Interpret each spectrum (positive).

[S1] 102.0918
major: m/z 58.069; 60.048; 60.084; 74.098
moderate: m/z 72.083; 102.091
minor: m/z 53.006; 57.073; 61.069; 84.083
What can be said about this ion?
Tentative composition C5H12NO+. Retention 524 s.

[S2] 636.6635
major: m/z 636.663 [C42H86NO2+ precursor]
moderate: m/z 268.299 [C18H38N+]; 618.652 [C42H84NO+]
minor: m/z 286.312; 368.383; 521.451; 601.497; 618.689; 619.649
Annotation?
Tentatively N-[(2S,3R)-3-hydroxyoctadecan-2-yl]tetracosanamide, CCCCCCCCCCCCCCCCCCCCCCCC(=O)NC(C)C(O)CCCCCCCCCCCCCCC or a related isomer (C42H85NO2, [M+H]+). Retention 557 s.
Ranked candidates for C42H85NO2 [M+H]+: N-[(2S,3R)-3-hydroxyoctadecan-2-yl]tetracosanamide, CCCCCCCCCCCCCCCCCCCCCCCC(=O)NC(C)C(O)CCCCCCCCCCCCCCC, p=53%; N-(1-hydroxyoctadecan-2-yl)tetracosanamide, CCCCCCCCCCCCCCCCCCCCCCCC(=O)NC(CO)CCCCCCCCCCCCCCCC, p=5%; something else, p=42%

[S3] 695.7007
major: m/z 632.632 [C42H82NO2+]; 650.644 [C42H84NO3+]
moderate: m/z 264.268 [C18H34N+]; 580.538; 614.624 [C42H80NO+]; 660.603; 695.707 [C44H91N2O3+ precursor]
minor: m/z 88.113; 252.267; 282.277; 314.275; 421.356; 422.366; 602.623; 608.624; 633.636; 678.517; 678.607
Annotation?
Tentative composition C44H91N2O3+. Retention 532 s.

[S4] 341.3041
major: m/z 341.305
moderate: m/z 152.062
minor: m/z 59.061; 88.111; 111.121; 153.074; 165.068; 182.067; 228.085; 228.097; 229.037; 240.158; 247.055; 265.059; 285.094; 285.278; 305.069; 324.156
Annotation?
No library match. Formula: undetermined. Fragments with one fitting formula: 88.111 C5H14N+, 59.061 C2H7N2+. Retention 526 s.

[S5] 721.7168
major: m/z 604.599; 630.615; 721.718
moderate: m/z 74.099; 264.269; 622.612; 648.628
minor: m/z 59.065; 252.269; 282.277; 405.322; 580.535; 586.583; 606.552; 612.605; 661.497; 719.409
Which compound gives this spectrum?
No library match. Ranked ion formulas (unconfirmed): C46H93N2O3+ (score 0.33, explains 50%). Retention 505 s.

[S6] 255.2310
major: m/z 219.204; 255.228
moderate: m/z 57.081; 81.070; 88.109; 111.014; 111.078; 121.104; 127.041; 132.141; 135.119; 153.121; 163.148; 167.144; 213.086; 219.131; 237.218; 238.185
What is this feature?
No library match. Formula: undetermined. Fragments with one fitting formula: 167.144 C11H19O+, 81.070 C6H9+. Retention 519 s.

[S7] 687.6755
major: m/z 687.674 [C45H87N2O2+ precursor]
moderate: m/z 338.341 [C22H44NO+]; 350.342 [C23H44NO+]
minor: m/z 303.304 [C22H39+]; 321.314 [C22H41O+]; 658.651; 670.650; 685.470
What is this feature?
Tentative composition C45H87N2O2+. Retention 560 s.

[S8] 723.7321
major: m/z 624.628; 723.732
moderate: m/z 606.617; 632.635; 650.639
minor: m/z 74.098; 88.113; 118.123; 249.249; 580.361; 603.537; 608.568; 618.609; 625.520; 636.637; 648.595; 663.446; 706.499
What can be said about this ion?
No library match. Ranked ion formulas (unconfirmed): C46H95N2O3+ (score 0.63, explains 49%). Top candidate: [M+H]+ of C46H94N2O3. Under C46H95N2O3+: peaks explained: 650.639 C42H84NO3+, 624.628 C40H82NO3+, 606.617 C40H80NO2+, 118.123 C6H16NO+, 88.113 C5H14N+. Retention 514 s.

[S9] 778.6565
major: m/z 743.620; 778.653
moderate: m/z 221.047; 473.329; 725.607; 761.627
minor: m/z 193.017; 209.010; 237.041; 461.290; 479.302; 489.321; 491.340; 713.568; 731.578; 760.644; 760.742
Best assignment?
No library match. Formula: undetermined. Neutral losses: NH3 to 761.627, H2O + NH3 to 743.620. Retention 570 s.

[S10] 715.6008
major: m/z 715.598 [C49H79O3+ precursor]
moderate: m/z 165.091 [C10H13O2+]; 429.372 [C29H49O2+]; 697.589 [C49H77O2+]
minor: m/z 59.064; 179.107 [C11H15O2+]; 205.122 [C13H17O2+]; 241.199; 269.222; 369.350; 431.376; 445.198; 447.381 [C29H51O3+]; 499.410 [C33H55O3+]; 600.509
Annotation?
Tentative composition C49H79O3+. This ion alone may not settle the call. Retention 558 s.

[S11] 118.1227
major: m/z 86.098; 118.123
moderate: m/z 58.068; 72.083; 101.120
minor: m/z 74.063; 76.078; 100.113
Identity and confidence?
Tentative composition C6H16NO+. This spectrum alone may not be enough to confirm it. Retention 524 s.

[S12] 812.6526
major: m/z 812.650 [C47H91NO7P+ precursor]
moderate: m/z 339.289 [C21H39O3+]; 474.370 [C26H53NO4P+]; 671.632 [C45H83O3+]
minor: m/z 311.256 [C19H35O3+]; 313.273 [C19H37O3+]; 376.392; 389.377; 392.293; 393.335 [C25H45O3+]; 420.322 [C22H47NO4P+]; 421.367 [C27H49O3+]; 462.297 [C23H45NO6P+]; 500.386 [C28H55NO4P+]; 502.401; 627.532; 794.639 [C47H89NO6P+]
Annotation?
A weak lead: PE O-42:3, C47H90NO7P, [M+H]+. Retention 515 s.

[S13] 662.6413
major: m/z 644.635 [C43H82NO2+]; 662.641 [C43H84NO3+ precursor]
moderate: m/z 264.268 [C18H34N+]; 278.285 [C19H36N+]
minor: m/z 250.253; 252.254; 262.256; 268.269; 282.281; 440.385; 547.468; 547.481; 626.618; 645.568
What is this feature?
A weak lead: Cer 43:2;O2, C43H83NO3, [M+H]+. Retention 519 s.

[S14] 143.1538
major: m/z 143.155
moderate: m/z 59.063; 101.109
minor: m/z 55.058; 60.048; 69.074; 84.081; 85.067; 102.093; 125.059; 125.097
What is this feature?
Tentative composition C8H19N2+. This spectrum alone may not be enough to confirm it. Retention 521 s.

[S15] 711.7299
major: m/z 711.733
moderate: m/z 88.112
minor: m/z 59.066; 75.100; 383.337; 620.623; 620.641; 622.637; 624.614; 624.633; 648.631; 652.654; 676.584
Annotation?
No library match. Formula: undetermined. Neutral losses: C3H9N to 652.654. Fragments with one fitting formula: 88.112 C5H14N+. Retention 517 s.

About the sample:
Organism: Homo sapiens
This injection: material: cultured cells; strain: GSC 8-11; genotype: scrambled shRNA control
Data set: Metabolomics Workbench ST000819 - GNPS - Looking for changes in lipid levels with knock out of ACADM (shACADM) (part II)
